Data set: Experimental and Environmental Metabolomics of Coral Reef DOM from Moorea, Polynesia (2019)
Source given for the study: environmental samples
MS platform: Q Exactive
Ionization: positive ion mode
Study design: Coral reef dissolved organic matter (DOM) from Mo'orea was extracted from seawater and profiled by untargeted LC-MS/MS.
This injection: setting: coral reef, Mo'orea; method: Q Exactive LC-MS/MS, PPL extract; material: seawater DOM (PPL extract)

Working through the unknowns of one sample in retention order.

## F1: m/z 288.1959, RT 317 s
288.1964	100	C18H26NO2+ precursor
235.1693	18	C15H23O2+ loss of C3H3N
253.1437	15
125.0962	10	C8H13O+
235.1337	10
153.0910	9	C9H13O2+
253.1802	8
123.0805	8	C8H11O+
133.1013	8	C10H13+
107.0855	7	C8H11+
Call: Tentative composition C18H26NO2+. Confidence 0.84.

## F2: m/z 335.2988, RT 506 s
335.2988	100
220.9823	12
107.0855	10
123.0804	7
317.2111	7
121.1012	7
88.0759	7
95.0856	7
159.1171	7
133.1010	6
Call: Tentative composition C18H40NO4+. The selected precursor is its M+1 isotope peak. Confidence 0.59.

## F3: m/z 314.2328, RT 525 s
256.0096	100
111.0442	98	C6H7O2+
237.1486	50	C14H21O3+ loss of C3H11NO
219.1382	48	C14H19O2+ loss of C3H13NO2
159.1172	47	C12H15+
279.1952	43	C17H27O3+ loss of H2O + NH3
233.1536	43	C15H21O2+ loss of C2H11NO2
121.1012	42
99.0441	36	C5H7O2+
107.0856	32	C8H11+
Call: C17H32NO4+; most likely C17H28O4 as [M+NH4]+. No structure assigned. Confidence 0.91.

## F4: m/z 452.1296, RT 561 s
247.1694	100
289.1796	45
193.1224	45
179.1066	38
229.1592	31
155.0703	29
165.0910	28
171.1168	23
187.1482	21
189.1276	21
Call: By mass alone: 171.1168 C13H15+, 155.0703 C8H11O3+.

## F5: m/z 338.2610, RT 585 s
91.0543	100	C7H7+
246.1913	32
212.2323	14
210.2169	12
95.0857	9	C7H11+
121.1012	7
302.2732	7
199.1287	7
85.0649	6
303.1844	6
Call: The ion is C21H37ClN+. Class: Benzene and substituted derivatives. A better scan would help confirm this. Confidence 0.98.
